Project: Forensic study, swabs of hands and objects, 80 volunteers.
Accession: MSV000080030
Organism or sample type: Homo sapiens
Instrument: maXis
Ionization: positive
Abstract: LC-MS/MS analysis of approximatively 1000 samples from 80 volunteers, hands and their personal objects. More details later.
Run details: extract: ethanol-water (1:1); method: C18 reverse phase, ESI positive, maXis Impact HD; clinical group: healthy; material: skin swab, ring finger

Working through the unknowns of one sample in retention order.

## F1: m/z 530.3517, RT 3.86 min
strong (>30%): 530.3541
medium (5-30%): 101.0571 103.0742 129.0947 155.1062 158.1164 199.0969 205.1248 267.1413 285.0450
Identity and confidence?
Ion formula probably C24H52NO11+. Another ion of the same compound would help confirm this.

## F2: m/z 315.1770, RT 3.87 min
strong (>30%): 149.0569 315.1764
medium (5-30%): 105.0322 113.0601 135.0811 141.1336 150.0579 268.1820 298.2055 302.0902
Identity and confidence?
Ion formula probably C14H28NaO6+.

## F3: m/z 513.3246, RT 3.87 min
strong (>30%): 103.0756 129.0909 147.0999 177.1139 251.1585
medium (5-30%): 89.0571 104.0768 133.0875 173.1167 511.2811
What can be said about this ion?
Ion formula probably C24H49O11+. This scan alone may not settle the call. Some main peaks are unassigned, so the spectrum may be mixed.

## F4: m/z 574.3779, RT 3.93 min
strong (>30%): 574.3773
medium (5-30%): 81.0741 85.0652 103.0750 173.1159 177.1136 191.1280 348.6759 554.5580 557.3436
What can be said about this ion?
Ion formula probably C26H56NO12+.

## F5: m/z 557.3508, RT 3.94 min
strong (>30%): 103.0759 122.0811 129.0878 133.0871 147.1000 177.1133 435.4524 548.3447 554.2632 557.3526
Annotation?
Ion formula probably C26H53O12+. Some main peaks are unassigned, so the spectrum may be mixed.

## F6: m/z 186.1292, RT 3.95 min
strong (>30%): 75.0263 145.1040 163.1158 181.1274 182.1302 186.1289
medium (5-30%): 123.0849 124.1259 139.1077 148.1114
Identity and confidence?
No confident match or formula.

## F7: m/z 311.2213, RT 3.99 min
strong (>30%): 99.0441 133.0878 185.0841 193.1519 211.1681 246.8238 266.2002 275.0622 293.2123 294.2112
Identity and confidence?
Ion formula probably C18H31O4+. Some main peaks are unassigned, so the spectrum may be mixed.

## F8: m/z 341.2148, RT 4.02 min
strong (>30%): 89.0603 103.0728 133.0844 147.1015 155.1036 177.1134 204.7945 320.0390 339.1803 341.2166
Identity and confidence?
Composition C15H33O8+; not identified further. This scan alone may not settle the call. Some main peaks are unassigned, so the spectrum may be mixed.

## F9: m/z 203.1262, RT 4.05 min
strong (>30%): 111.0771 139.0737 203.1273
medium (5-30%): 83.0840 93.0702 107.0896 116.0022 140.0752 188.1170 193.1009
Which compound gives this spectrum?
Composition C10H19O4+; not identified further. This scan alone may not settle the call. Some main peaks are unassigned, so the spectrum may be mixed.

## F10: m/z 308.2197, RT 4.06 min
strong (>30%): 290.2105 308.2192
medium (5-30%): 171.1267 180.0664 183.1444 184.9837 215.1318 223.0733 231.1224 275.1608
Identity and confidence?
Ion formula probably C18H30NO3+. This scan alone may not settle the call. Some main peaks are unassigned, so the spectrum may be mixed.

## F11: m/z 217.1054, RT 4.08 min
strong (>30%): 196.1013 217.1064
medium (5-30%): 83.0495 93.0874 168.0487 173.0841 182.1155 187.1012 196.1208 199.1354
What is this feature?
Ion formula probably C10H17O5+. The call may need more than this one scan. Some main peaks are unassigned, so the spectrum may be mixed.

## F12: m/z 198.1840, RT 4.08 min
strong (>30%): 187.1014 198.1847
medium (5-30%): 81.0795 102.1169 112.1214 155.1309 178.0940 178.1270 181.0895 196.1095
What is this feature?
Ion formula probably C12H24NO+. This scan alone may not settle the call. Some main peaks are unassigned, so the spectrum may be mixed.

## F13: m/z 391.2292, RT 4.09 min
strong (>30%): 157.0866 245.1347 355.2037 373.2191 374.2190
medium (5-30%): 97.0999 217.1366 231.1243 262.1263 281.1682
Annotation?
Ion formula probably C20H33F2O5+. This scan alone may not settle the call.

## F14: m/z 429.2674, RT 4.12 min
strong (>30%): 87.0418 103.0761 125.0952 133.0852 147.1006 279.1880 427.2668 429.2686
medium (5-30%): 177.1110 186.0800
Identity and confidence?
Ion formula probably C19H41O10+. Some main peaks are unassigned, so the spectrum may be mixed.

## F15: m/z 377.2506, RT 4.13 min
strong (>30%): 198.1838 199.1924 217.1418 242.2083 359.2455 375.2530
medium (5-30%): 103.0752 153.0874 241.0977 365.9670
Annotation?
Not annotated.

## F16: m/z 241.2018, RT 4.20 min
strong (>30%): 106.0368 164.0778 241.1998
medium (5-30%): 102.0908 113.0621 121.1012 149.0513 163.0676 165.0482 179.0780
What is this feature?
No confident match or formula.

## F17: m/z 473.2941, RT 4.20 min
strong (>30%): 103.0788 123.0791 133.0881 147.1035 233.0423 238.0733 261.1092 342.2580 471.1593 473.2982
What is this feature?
No confident match or formula.

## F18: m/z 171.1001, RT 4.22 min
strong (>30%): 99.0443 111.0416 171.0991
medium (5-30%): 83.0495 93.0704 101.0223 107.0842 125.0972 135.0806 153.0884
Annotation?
Neutral losses: CH2O2 + H2O to 107.0842. Low-mass fragments fit 99.0443 C5H7O2+, 93.0704 C7H9+, 83.0495 C5H7O+.

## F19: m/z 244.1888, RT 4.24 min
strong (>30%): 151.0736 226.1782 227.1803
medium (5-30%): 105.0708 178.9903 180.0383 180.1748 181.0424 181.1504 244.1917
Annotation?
Ion formula probably C13H26NO3+. Some main peaks are unassigned, so the spectrum may be mixed.

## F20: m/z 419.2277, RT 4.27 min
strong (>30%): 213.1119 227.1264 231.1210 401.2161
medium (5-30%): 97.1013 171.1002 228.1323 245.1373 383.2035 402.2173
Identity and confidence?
Ion formula probably C20H35O9+.

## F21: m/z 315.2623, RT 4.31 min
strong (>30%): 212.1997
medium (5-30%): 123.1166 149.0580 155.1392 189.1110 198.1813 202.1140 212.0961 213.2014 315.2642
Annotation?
Ion formula probably C17H35N2O3+. This scan alone may not settle the call. Confidence 0.70.
Candidates for C17H34N2O3 [M+H]+, with the chance of each: 2-[3-(decanoylamino)propyl-dimethylazaniumyl]acetate, CCCCCCCCCC(=O)NCCC[N+](C)(C)CC(=O)[O-] (0.33) | other (0.67)

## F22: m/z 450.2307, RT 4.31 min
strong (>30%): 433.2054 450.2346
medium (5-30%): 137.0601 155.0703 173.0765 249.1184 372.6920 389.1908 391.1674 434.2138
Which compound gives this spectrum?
Ion formula probably C20H36NO10+. This scan alone may not settle the call.

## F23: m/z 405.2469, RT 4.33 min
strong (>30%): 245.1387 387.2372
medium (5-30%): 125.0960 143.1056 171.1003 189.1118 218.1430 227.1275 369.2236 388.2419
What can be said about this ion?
Ion formula probably C20H37O8+.

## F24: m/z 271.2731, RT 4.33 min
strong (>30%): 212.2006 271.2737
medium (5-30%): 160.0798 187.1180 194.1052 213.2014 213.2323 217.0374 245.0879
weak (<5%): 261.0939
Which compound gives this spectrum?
Candidate ion formulas, none certain: C16H35N2O+ (score 0.09, explains 27%). Neutral losses: C3H9N to 212.2006.

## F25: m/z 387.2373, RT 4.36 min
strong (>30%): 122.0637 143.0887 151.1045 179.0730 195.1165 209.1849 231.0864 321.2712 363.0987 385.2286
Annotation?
Ion formula probably C20H35O7+. Another ion of the same compound would help confirm this. Some main peaks are unassigned, so the spectrum may be mixed.

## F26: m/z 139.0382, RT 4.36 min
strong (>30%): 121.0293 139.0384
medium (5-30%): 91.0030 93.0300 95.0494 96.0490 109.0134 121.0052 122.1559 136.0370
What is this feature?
Ion C7H7O3+, likely [M+H]+ of C7H6O3; structure open.

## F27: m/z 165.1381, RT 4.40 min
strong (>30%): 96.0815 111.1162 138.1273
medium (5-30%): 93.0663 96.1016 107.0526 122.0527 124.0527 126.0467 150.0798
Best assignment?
Ion C10H17N2+, likely [M+H]+ of C10H16N2; structure open.

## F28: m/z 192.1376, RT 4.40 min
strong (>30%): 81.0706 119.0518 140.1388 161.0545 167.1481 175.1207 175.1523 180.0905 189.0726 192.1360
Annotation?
Low-mass fragments fit 81.0706 C6H9+.

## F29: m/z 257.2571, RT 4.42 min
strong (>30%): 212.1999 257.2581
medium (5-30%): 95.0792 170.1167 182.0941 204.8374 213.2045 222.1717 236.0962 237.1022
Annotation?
Ion formula probably C15H33N2O+. This scan alone may not settle the call.

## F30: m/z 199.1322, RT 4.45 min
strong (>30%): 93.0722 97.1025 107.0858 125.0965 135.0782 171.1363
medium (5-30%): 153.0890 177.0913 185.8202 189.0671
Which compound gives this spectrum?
Ion C11H19O3+, likely [M+H]+ of C11H18O3; structure open. Some main peaks are unassigned, so the spectrum may be mixed.

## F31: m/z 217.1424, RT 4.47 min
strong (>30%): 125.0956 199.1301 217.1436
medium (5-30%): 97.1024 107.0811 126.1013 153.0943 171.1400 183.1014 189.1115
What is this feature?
Ion C11H21O4+, likely [M+H]+ of C11H20O4; structure open.

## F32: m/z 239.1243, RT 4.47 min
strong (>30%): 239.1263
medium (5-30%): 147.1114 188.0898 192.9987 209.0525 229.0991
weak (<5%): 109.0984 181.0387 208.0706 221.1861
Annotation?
Composition C11H20NaO4+; not identified further. Another ion of the same compound would help confirm this.

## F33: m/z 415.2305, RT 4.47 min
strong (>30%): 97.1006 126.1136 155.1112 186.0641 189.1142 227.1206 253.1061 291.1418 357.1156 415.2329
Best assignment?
Ion formula probably C21H35O8+. Another ion of the same compound would help confirm this. Some main peaks are unassigned, so the spectrum may be mixed.

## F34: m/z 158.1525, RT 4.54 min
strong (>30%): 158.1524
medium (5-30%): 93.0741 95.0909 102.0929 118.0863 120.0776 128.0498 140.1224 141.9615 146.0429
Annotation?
Ion formula probably C9H20NO+. This scan alone may not settle the call.
